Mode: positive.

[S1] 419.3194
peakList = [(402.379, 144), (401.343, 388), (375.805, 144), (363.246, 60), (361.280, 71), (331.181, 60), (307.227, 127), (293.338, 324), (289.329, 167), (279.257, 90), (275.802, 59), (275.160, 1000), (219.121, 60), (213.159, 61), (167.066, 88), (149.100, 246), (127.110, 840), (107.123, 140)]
Tentative composition C26H43O4+. Some main peaks are unassigned, so the spectrum may be mixed. Retention time: 5334 s.

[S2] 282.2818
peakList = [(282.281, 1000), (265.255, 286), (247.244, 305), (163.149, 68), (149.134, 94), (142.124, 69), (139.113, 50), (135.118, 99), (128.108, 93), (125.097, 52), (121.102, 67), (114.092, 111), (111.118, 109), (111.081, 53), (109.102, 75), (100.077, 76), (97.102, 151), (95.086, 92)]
A weak lead: FA 18:1 amide, C18H35NO, [M+H]+. (p = 0.53). Retention time: 5375 s.
Annotated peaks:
  282.281 C18H36NO+ (precursor)
  265.255 C18H33O+
  247.244 C18H31+
  149.134 C11H17+
  142.124 C8H16NO+
  139.113 C9H15O+
  135.118 C10H15+
  128.108 C7H14NO+
  125.097 C8H13O+
  121.102 C9H13+
  114.092 C6H12NO+
  111.118 C8H15+
  111.081 C7H11O+
  109.102 C8H13+
  100.077 C5H10NO+
  97.102 C7H13+
  95.086 C7H11+

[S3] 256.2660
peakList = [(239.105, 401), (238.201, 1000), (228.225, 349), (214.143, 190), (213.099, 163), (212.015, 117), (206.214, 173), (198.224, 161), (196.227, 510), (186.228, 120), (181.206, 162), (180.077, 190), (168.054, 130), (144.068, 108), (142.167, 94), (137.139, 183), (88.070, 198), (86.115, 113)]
Tentative composition C16H34NO+. This scan alone may not settle the call. Some main peaks are unassigned, so the spectrum may be mixed. Retention time: 5331 s.

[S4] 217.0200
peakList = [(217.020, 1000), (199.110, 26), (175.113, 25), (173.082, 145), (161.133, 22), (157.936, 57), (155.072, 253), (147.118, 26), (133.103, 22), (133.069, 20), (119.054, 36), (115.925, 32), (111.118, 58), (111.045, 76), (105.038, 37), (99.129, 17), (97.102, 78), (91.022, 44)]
No formula scored well. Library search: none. Retention time: 5395 s.

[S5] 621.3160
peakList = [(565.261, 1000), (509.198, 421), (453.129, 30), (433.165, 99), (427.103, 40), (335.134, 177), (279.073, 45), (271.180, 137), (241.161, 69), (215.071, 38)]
Composition C33H51O7P2+; not identified further. This scan alone may not settle the call. Retention time: 5390 s.

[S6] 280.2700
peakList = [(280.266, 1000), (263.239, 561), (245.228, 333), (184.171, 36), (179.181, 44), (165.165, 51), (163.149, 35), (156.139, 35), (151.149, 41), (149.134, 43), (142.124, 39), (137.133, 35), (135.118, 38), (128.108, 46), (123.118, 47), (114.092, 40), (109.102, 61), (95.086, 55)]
No formula scored well. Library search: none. Retention time: 5356 s.

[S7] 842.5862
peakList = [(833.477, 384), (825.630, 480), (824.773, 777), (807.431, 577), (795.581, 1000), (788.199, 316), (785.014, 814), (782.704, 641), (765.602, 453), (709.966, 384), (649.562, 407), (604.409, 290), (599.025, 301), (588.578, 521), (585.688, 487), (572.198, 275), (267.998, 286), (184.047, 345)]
Tentative composition C50H76N5O6+. Another ion of the same compound would help confirm this. Retention time: 5384 s.

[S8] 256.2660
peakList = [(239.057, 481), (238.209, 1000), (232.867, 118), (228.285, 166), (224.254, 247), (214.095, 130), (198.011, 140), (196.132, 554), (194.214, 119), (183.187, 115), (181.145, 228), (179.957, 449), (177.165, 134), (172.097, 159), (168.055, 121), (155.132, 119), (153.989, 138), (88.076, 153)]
Tentative composition C16H34NO+. This scan alone may not settle the call. Some main peaks are unassigned, so the spectrum may be mixed. Retention time: 5399 s.

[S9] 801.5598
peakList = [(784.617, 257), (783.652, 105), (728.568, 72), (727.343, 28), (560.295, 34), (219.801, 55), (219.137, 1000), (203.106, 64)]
Tentative composition C48H73N4O6+. Another ion of the same compound would help confirm this. (p = 0.65). Retention time: 5323 s.
Annotated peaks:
  219.137 C9H19N2O4+

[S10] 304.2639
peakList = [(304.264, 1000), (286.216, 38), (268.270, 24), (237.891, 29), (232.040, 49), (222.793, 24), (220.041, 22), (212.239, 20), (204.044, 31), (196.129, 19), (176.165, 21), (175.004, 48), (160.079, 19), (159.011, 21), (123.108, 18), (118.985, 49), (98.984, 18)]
Composition C18H35NNaO+; not identified further. Another ion of the same compound would help confirm this. Retention time: 5376 s.

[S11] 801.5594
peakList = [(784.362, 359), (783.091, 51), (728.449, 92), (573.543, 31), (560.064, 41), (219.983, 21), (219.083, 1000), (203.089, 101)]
Likely Irganox 3114, CC(C)(C)c1cc(Cn2c(=O)n(Cc3cc(C(C)(C)C)c(O)c(C(C)(C)C)c3)c(=O)n(Cc3cc(C(C)(C)C)c(O)c(C(C)(C)C)c3)c2=O)cc(C(C)(C)C)c1O (C48H69N3O6, [M+NH4]+). This scan alone may not settle the call. (p = 0.71). Retention time: 5395 s.
Chance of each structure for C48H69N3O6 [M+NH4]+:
  Irganox 3114, CC(C)(C)c1cc(Cn2c(=O)n(Cc3cc(C(C)(C)C)c(O)c(C(C)(C)C)c3)c(=O)n(Cc3cc(C(C)(C)C)c(O)c(C(C)(C)C)c3)c2=O)cc(C(C)(C)C)c1O 0.71
  something else 0.29
Annotated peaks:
  219.083 C16H11O+

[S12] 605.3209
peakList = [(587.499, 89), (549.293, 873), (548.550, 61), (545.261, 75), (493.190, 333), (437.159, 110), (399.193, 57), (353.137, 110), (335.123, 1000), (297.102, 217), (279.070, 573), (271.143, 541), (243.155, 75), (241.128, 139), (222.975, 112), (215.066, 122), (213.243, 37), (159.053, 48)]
Composition C33H51O6P2+; not identified further. This scan alone may not settle the call. Retention time: 5383 s.

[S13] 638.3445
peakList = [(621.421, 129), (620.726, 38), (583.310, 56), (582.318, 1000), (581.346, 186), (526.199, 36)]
Ranked ion formulas (unconfirmed): C29H52NO14+ (57% of fragment height). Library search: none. Retention time: 5367 s.

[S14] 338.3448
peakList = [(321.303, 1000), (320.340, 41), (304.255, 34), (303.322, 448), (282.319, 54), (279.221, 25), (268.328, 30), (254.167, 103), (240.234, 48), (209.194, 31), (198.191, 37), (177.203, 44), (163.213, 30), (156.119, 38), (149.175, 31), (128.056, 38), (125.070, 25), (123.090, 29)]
Composition C22H44NO+; not identified further. This scan alone may not settle the call. Retention time: 5388 s.

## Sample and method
Source: Mus musculus
Instrument: LTQ Orbitrap Velos
Study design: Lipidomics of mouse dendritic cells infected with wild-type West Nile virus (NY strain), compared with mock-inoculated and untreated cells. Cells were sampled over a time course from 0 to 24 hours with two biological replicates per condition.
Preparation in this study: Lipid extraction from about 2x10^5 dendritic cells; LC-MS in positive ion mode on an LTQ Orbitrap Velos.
Time: 24 h
Treatment: West Nile virus wild type (WNV-NY)
Method: lipidomics, positive mode, LTQ Orbitrap Velos
Material: dendritic cells
Study: Mouse dendritic cell lipidome response to wild-type West Nile virus (WNV-NY)
Tags: omics, proteomics, West Nile virus
